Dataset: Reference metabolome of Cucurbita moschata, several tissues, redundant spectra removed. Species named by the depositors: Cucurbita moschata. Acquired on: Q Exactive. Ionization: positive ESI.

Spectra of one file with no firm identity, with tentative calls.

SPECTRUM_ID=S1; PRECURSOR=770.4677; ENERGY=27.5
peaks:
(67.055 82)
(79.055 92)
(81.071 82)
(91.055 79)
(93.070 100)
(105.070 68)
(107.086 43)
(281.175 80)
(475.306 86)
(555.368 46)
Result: Small ions: 93.070 C7H9+, 81.071 C6H9+, 79.055 C6H7+. No formula scored well. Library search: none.

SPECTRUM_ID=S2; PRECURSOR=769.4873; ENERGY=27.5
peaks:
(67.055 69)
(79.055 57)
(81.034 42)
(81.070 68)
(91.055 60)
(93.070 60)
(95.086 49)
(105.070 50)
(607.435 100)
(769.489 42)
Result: Precursor loses C6H10O5 to 607.435. Small ions: 93.070 C7H9+, 91.055 C7H7+, 81.070 C6H9+. Often a marker: 91.055 (benzyl or tropylium); isomers are possible. No formula scored well. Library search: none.

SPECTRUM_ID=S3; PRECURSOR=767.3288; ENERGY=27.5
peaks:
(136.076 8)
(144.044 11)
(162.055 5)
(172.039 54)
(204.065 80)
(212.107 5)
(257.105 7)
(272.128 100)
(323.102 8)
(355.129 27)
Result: Small ions: 144.044 C9H6NO+, 136.076 C8H10NO+. No formula scored well. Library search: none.

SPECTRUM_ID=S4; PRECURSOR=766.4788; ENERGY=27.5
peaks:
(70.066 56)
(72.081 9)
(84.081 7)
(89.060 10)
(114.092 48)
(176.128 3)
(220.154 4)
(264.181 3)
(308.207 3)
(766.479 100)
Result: Small ions: 114.092 C6H12NO+, 89.060 C4H9O2+, 72.081 C4H10N+. Often a marker: 89.060 (polyethylene glycol unit); isomers are possible. No formula scored well. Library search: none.

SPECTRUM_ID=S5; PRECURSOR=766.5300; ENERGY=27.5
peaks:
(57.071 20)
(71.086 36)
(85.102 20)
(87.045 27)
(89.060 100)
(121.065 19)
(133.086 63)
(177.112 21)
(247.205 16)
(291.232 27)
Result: [M+NH4]+ of C39H72O13; a weak lead is CCCCCCCCCc1ccc(OCCOCCOCCOCCOCCOCCOCCOCCOCCOCCOCCOCCO)cc1 or something close to it. Estimated probability 0.52.
Structure candidates for C39H72O13 [M+NH4]+, most likely first: CCCCCCCCCc1ccc(OCCOCCOCCOCCOCCOCCOCCOCCOCCOCCOCCOCCO)cc1, p=0.33 | CCCCCCC(C)(C)c1ccc(OCCOCCOCCOCCOCCOCCOCCOCCOCCOCCOCCOCCO)cc1, p=0.04 | not listed, p=0.63

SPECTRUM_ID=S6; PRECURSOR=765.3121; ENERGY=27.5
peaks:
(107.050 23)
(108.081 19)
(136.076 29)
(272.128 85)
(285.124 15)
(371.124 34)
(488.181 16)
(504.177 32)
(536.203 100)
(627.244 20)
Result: Small ions: 136.076 C8H10NO+, 108.081 C7H10N+, 107.050 C7H7O+. Often a marker: 136.076 (tyrosine immonium); isomers are possible. No formula scored well. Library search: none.

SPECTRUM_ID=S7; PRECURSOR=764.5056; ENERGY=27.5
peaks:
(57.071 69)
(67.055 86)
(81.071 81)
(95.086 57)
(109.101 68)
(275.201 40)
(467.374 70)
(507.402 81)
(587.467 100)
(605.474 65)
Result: Small ions: 109.101 C8H13+, 95.086 C7H11+, 81.071 C6H9+. No formula scored well. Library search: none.

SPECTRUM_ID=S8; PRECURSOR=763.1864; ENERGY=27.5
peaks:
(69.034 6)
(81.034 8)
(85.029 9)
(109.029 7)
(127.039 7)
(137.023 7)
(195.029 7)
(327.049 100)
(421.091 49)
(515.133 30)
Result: Small ions: 127.039 C6H7O3+, 85.029 C4H5O2+, 81.034 C5H5O+. No formula scored well. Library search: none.

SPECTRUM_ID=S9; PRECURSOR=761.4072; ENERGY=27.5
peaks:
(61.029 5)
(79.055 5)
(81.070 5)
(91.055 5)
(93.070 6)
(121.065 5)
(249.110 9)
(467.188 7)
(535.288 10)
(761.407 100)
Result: Small ions: 93.070 C7H9+, 91.055 C7H7+, 79.055 C6H7+. Often a marker: 91.055 (benzyl or tropylium); isomers are possible. No formula scored well. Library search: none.

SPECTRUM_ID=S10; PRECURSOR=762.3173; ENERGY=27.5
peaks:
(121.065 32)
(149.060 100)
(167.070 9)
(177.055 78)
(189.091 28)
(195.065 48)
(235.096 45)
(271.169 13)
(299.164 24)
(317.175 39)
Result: Tentative composition C34H52NO18+. Estimated probability 0.84.

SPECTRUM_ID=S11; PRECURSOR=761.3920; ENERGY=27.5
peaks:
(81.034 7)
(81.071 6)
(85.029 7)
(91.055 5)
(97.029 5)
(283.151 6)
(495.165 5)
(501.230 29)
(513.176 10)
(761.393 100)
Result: Fragment formulas: 85.029 C4H5O2+, 81.034 C5H5O+. Likely formula C35H62O16 ([M+Na]+, ion C35H62NaO16+). Estimated probability 0.75.

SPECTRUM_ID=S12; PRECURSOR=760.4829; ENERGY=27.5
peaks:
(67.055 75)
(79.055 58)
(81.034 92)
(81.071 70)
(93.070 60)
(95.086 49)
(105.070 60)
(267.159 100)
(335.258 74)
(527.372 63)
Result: Small ions: 105.070 C8H9+, 81.071 C6H9+, 81.034 C5H5O+. No formula scored well. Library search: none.

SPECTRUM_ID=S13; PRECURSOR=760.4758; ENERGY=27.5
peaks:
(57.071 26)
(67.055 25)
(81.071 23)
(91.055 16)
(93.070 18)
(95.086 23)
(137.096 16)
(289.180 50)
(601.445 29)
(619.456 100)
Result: Main product ions: 601.445 C30H66O9P+, 289.180 C18H25O3+, 57.071 C4H9+. Tentative composition C39H71NO11P+. Estimated probability 0.57.

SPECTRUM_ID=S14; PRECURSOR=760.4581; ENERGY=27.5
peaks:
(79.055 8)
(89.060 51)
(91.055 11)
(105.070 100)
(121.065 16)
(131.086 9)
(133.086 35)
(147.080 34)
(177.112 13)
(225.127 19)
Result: Small ions: 133.086 C6H13O3+, 105.070 C8H9+, 89.060 C4H9O2+. Often a marker: 133.086 (polyethylene glycol unit), 89.060 (polyethylene glycol unit); isomers are possible. No formula scored well. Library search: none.

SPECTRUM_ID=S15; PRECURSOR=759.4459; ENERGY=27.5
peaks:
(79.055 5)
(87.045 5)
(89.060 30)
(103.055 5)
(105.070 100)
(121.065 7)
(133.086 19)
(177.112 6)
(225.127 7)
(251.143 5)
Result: Small ions: 133.086 C6H13O3+, 105.070 C8H9+, 89.060 C4H9O2+. Often a marker: 133.086 (polyethylene glycol unit), 89.060 (polyethylene glycol unit); isomers are possible. No formula scored well. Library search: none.

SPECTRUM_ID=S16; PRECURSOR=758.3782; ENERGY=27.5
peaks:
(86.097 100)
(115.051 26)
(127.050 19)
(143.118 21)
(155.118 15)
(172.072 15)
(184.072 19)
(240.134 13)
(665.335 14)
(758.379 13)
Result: Small ions: 143.118 C7H15N2O+, 115.051 C4H7N2O2+, 86.097 C5H12N+. No formula scored well. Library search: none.

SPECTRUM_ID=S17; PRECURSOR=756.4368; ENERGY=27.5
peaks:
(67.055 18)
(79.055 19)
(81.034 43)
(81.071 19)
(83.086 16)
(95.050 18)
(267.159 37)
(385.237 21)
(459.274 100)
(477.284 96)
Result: Small ions: 81.071 C6H9+, 81.034 C5H5O+, 79.055 C6H7+. No formula scored well. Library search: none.

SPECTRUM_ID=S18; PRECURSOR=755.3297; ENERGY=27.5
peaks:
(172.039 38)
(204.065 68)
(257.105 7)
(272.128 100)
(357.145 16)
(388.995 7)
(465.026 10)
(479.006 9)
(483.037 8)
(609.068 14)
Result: No formula scored well. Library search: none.

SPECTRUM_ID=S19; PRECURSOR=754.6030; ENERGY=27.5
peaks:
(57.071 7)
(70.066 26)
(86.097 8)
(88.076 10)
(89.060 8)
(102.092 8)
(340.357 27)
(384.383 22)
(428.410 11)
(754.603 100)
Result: Small ions: 102.092 C5H12NO+, 89.060 C4H9O2+, 88.076 C4H10NO+. Often a marker: 89.060 (polyethylene glycol unit); isomers are possible. No formula scored well. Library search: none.

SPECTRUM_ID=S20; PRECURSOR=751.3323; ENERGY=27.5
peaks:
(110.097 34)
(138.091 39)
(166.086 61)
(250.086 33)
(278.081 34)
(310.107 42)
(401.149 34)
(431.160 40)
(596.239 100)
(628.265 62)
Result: Small ions: 138.091 C8H12NO+, 110.097 C7H12N+. No formula scored well. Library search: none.

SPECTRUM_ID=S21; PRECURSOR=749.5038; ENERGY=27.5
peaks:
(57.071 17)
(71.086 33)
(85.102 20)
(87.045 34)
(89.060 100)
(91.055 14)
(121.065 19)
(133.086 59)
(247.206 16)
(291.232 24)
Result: Main product ions: 133.086 C6H13O3+, 89.060 C4H9O2+, 87.045 C4H7O2+. [M+H]+ of C39H72O13; a weak lead is CCCCCCCCCc1ccc(OCCOCCOCCOCCOCCOCCOCCOCCOCCOCCOCCOCCO)cc1 or something close to it. Estimated probability 0.52.
Structure candidates for C39H72O13 [M+H]+, most likely first: CCCCCCCCCc1ccc(OCCOCCOCCOCCOCCOCCOCCOCCOCCOCCOCCOCCO)cc1, p=0.38 | not listed, p=0.62

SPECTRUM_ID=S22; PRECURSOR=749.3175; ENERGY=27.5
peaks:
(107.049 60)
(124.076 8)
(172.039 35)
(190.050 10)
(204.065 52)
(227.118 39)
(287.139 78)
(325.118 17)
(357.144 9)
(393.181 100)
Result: Small ions: 124.076 C7H10NO+, 107.049 C7H7O+. No formula scored well. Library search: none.

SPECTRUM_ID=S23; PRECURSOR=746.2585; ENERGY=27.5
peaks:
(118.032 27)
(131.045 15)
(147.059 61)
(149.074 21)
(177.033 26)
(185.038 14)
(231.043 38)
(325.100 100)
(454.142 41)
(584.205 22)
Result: No formula scored well. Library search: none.

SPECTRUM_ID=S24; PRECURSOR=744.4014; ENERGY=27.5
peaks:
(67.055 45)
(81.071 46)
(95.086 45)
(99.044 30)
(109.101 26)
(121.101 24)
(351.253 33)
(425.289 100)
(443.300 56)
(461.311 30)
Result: Small ions: 99.044 C5H7O2+, 95.086 C7H11+, 81.071 C6H9+. No formula scored well. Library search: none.

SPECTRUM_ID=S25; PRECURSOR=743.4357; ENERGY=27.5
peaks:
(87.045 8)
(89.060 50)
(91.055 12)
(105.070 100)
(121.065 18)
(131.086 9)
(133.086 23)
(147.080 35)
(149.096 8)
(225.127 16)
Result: Small ions: 147.080 C10H11O+, 105.070 C8H9+, 89.060 C4H9O2+. Often a marker: 89.060 (polyethylene glycol unit); isomers are possible. No formula scored well. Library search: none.

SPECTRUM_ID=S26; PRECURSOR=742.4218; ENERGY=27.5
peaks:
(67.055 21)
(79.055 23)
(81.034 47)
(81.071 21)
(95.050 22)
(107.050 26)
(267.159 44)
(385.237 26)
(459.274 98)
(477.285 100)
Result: Small ions: 107.050 C7H7O+, 81.034 C5H5O+, 79.055 C6H7+. No formula scored well. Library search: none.

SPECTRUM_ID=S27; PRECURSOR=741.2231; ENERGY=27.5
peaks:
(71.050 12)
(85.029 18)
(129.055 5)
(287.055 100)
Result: Main product ions: 129.055 C6H9O3+, 85.029 C4H5O2+, 71.050 C4H7O+. Composition C33H41O19+; not identified further.

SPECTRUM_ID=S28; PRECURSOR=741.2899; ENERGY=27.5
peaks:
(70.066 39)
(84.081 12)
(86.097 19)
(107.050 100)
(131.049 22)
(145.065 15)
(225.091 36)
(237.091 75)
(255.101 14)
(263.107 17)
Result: Small ions: 145.065 C10H9O+, 107.050 C7H7O+, 86.097 C5H12N+. No formula scored well. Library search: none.

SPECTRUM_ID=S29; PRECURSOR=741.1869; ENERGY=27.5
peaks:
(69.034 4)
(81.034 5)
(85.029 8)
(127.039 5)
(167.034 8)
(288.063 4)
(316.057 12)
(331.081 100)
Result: Main product ions: 167.034 C8H7O4+, 127.039 C6H7O3+, 85.029 C4H5O2+. Composition C32H37O20+; not identified further.

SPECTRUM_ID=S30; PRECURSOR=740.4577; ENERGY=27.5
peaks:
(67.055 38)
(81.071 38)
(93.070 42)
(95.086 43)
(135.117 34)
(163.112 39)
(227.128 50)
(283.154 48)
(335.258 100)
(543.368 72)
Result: Fragment formulas: 543.368 C33H51O6+, 227.128 C12H19O4+. Tentative composition C39H66NO12+. Estimated probability 0.64.
